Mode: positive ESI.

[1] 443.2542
**less abundant (5-20%)** 110.0716 / 116.1074 [C6H14NO+] / 120.0813 [C8H10N+] / 137.0603 [C8H9O2+] / 207.1217 / 267.1705 [C14H23N2O3+ (loss of C11H12O2)] / 279.1784 / 296.2049
**abundant (above 20% of base peak)** 72.0811 [C4H10N+] / 86.0966 [C5H12N+] / 89.0598 / 107.0494 [C7H7O+] / 130.1232 [C7H16NO+] / 133.0863 / 136.0765 [C8H10NO+] / 174.0918 [C11H12NO+] / 206.1181 [C12H16NO2+] / 250.1442 [C14H20NO3+ (loss of C11H15NO2)] / 277.1913 [C16H25N2O2+ (loss of C9H10O3)] / 278.1758 [C16H24NO3+ (loss of C9H11NO2)] / 295.2017 [C16H27N2O3+ (loss of C9H8O2)] / 443.2549 [C25H35N2O5+ precursor]
ID: C25H35N2O5+; most likely C25H34N2O5 as [M+H]+. No structure assigned. tR 2.8 min.
Candidates for C25H34N2O5 [M+H]+, with the chance of each: 0.18 O=C(CCc1ccc(O)cc1)NCCCN(CCCCO)C(=O)CCc1ccc(O)cc1 (in silico); 0.82 not listed

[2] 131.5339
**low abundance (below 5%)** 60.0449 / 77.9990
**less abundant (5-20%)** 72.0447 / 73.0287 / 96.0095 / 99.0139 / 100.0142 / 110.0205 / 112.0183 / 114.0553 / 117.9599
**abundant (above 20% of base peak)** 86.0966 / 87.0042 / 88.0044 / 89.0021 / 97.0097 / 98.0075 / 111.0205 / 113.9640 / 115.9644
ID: No confident match or formula. tR 5.9 min.

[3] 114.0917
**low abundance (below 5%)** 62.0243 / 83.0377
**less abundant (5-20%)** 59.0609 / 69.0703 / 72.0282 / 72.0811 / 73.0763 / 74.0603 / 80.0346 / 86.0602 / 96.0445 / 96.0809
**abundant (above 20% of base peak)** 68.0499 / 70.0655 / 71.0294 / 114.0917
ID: C6H12NO+; most likely C6H11NO as [M+H]+. No structure assigned. tR 3.6 min.

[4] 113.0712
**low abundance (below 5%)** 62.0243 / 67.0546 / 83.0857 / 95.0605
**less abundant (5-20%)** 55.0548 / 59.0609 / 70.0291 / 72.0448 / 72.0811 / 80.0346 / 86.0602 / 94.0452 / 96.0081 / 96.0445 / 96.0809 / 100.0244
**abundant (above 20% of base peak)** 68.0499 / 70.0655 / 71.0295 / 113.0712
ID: Tentative composition C5H9N2O+. tR 4.4 min.

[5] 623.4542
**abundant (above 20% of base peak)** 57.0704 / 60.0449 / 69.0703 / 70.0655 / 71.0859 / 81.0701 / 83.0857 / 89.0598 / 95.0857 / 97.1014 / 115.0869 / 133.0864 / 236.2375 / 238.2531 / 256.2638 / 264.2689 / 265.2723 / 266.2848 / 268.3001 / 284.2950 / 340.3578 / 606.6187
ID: By mass alone: 133.0864 C6H13O3+, 115.0869 C5H11N2O+, 97.1014 C7H13+, 95.0857 C7H11+, 89.0598 C4H9O2+, 83.0857 C6H11+, 81.0701 C6H9+, 71.0859 C5H11+, 70.0655 C4H8N+, 69.0703 C5H9+, 60.0449 C2H6NO+, 57.0704 C4H9+. tR 5.8 min.

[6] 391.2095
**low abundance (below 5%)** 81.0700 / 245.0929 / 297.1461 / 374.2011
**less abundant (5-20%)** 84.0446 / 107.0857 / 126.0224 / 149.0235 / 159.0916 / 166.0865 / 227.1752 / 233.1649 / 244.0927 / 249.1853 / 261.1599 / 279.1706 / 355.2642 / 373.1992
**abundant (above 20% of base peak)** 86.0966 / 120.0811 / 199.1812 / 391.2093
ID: By mass alone: 159.0916 C10H11N2+, 120.0811 C8H10N+, 107.0857 C8H11+, 86.0966 C5H12N+, 84.0446 C4H6NO+. Ranked ion formulas (unconfirmed): C18H27N6O4+ 0.47; C17H31N2O8+ 0.11. tR 2.8 min.

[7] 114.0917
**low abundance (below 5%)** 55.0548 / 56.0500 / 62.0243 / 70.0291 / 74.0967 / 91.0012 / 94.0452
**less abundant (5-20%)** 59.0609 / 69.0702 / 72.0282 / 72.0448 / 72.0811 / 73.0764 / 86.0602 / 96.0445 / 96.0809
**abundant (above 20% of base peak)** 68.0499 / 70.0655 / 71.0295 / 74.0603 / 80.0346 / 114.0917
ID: C6H12NO+; most likely C6H11NO as [M+H]+. No structure assigned. tR 4.4 min.

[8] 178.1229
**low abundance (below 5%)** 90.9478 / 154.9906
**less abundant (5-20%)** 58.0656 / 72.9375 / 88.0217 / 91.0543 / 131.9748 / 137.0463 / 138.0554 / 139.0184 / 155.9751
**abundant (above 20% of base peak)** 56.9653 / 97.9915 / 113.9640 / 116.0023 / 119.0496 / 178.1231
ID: Tentative composition C11H16NO+. The call may need more than this one scan. Some main peaks are unassigned, so the spectrum may be mixed. tR 4.6 min.

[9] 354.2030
**low abundance (below 5%)** 95.0858 [C7H11+] / 107.0857 [C8H11+] / 117.0743 / 181.0516 / 211.1127 [C15H15O+ (loss of C2H13N3O4)] / 268.1784
**less abundant (5-20%)** 70.0655 [C4H8N+] / 81.0701 [C6H9+] / 124.0762 [C7H10NO+] / 157.0970 [C7H13N2O2+ (loss of C10H15NO3)] / 180.0484 / 183.1497 [C10H19N2O+ (loss of C7H9NO4)] / 198.0592 / 212.1482 / 313.1805 / 354.2034 [C17H28N3O5+ precursor]
**abundant (above 20% of base peak)** 86.0966 [C5H12N+] / 116.0710 [C5H10NO2+] / 211.1447 [C11H19N2O2+ (loss of C6H9NO3)] / 267.1747
ID: Tentative composition C17H28N3O5+. tR 3.2 min.

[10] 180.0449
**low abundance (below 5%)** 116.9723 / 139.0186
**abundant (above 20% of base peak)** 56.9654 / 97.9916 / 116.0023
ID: Likely calcium adduct ion: CaC6H10N3O+. tR 3.3 min.

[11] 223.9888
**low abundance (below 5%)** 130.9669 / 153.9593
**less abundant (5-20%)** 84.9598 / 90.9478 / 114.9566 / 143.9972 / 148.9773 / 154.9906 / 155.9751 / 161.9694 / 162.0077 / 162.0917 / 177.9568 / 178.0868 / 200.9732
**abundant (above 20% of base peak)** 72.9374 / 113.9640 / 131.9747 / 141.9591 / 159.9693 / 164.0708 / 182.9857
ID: Reads as inorganic or metal-containing ion. tR 2.9 min.

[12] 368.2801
**abundant (above 20% of base peak)** 81.0702 [C6H9+] / 95.0857 [C7H11+] / 107.0857 [C8H11+] / 109.1013 [C8H13+] / 121.1017 [C9H13+] / 124.0762 [C7H10NO+] / 133.1016 [C10H13+] / 135.1174 [C10H15+] / 145.1017 [C11H13+] / 159.1172 [C12H15+] / 187.1124 [C13H15O+ (loss of C8H23NO3)] / 210.1130 [C11H16NO3+ (loss of C10H22O)] / 227.1070 / 251.1802 [C19H23+ (loss of C2H15NO4)] / 269.1904 [C19H25O+ (loss of C2H13NO3)] / 287.2013 [C19H27O2+ (loss of C2H11NO2)] / 297.1851 / 297.2213 [C21H29O+ (loss of H9NO3)] / 299.2008 / 315.1956 / 316.1992 / 333.2062
ID: Tentative composition C21H38NO4+. Likely class: Steroids and steroid derivatives. tR 3.0 min.

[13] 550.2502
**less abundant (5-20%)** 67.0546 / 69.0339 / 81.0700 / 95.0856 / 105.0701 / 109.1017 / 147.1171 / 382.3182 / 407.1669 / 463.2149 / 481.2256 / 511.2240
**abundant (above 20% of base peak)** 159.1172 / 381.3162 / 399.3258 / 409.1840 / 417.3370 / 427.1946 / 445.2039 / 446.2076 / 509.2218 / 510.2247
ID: By mass alone: 159.1172 C12H15+, 147.1171 C11H15+, 109.1017 C8H13+, 105.0701 C8H9+, 95.0856 C7H11+, 81.0700 C6H9+, 69.0339 C4H5O+, 67.0546 C5H7+. tR 4.1 min.

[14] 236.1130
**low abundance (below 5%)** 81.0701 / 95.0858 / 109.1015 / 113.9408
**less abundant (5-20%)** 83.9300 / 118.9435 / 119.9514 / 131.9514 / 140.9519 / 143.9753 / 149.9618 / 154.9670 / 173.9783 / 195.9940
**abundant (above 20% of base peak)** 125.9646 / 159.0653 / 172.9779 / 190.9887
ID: The ion is C9H18NO6+. Some main peaks are unassigned, so the spectrum may be mixed. tR 4.6 min.

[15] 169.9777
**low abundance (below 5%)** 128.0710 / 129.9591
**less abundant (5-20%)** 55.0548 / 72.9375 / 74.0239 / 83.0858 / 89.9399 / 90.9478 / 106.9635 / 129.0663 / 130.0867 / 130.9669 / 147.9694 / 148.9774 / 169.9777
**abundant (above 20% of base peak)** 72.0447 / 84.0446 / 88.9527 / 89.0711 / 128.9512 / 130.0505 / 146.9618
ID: Reads as inorganic or metal-containing ion. tR 4.4 min.

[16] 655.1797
**less abundant (5-20%)** 106.0371 / 241.0837 [C13H14NaO3+] / 394.0978 / 655.1797 [C34H32NaO12+ precursor]
**abundant (above 20% of base peak)** 105.0338 [C7H5O+] / 179.0319 [C7H8NaO4+] / 393.0950 [C20H18NaO7+]
ID: C34H32NaO12+; most likely C34H32O12 as [M+Na]+. No structure assigned. tR 4.8 min.

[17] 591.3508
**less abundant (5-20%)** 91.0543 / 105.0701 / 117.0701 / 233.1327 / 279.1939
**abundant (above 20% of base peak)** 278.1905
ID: By mass alone: 117.0701 C9H9+, 105.0701 C8H9+, 91.0543 C7H7+. tR 3.8 min.

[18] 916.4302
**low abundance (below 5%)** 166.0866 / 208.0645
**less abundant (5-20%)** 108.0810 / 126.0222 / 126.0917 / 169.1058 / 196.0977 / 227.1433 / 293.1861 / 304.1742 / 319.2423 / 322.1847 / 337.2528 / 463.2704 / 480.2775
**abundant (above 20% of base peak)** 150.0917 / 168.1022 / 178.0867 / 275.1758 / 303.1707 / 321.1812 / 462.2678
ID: By mass alone: 150.0917 C9H12NO+, 126.0917 C7H12NO+, 108.0810 C7H10N+. tR 3.1 min.

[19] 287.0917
**low abundance (below 5%)** 88.0758 / 95.0857 / 119.0494 [C8H7O+ (loss of C8H8O4)] / 148.0477
**less abundant (5-20%)** 57.0704 [C4H9+] / 106.0865 / 168.0373
**abundant (above 20% of base peak)** 147.0445 [C9H7O2+ (loss of C7H8O3)] / 167.0342 [C8H7O4+ (loss of C8H8O)] / 287.0917 [C16H15O5+ precursor]
ID: Likely Sakuranetin, COc1cc(O)c2c(c1)OC(c1ccc(O)cc1)CC2=O (C16H14O5, [M+H]+). tR 4.4 min.
Candidates for C16H14O5 [M+H]+, with the chance of each: 0.72 Sakuranetin, COc1cc(O)c2c(c1)OC(c1ccc(O)cc1)CC2=O; 0.28 not listed

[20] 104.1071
**low abundance (below 5%)** 60.0449 [C2H6NO+ (loss of C3H8)] / 86.0602 / 87.0442
**less abundant (5-20%)** 60.0813 [C3H10N+ (loss of C2H4O)] / 64.0162
**abundant (above 20% of base peak)** 58.0656 [C3H8N+ (loss of C2H6O)] / 104.1072 [C5H14NO+ precursor]
ID: [M]+ of C5H14NO; a weak lead is Choline, C[N+](C)(C)CCO or something close to it. tR 5.0 min.
Candidates for C5H14NO [M]+, with the chance of each: 0.47 Choline, C[N+](C)(C)CCO; 0.53 not listed

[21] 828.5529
**low abundance (below 5%)** 85.1013 [C6H13+] / 105.0701 [C8H9+] / 109.1015 [C8H13+]
**less abundant (5-20%)** 57.0704 [C4H9+] / 67.0546 [C5H7+] / 71.0733 / 71.0859 [C5H11+] / 79.0545 [C6H7+] / 81.0701 [C6H9+] / 91.0544 [C7H7+] / 93.0700 [C7H9+] / 95.0856 [C7H11+] / 645.4860 / 646.4894
**abundant (above 20% of base peak)** 86.0966 [C5H12N+] / 146.9822 [C2H5NaO4P+] / 184.0740
ID: C46H80NNaO8P+; most likely C46H80NO8P as [M+Na]+. No structure assigned. Likely class: Glycerophospholipids. tR 5.8 min.

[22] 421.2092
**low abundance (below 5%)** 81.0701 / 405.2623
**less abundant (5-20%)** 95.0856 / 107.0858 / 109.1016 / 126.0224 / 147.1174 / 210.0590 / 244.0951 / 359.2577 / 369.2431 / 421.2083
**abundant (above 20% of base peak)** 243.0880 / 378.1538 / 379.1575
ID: By mass alone: 147.1174 C11H15+, 109.1016 C8H13+, 107.0858 C8H11+, 95.0856 C7H11+. tR 3.0 min.

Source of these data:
Species: Mus musculus
Mass spectrometer: Q Exactive
Preparation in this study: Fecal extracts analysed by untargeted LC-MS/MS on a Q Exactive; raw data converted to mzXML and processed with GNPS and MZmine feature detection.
Material: feces
Title: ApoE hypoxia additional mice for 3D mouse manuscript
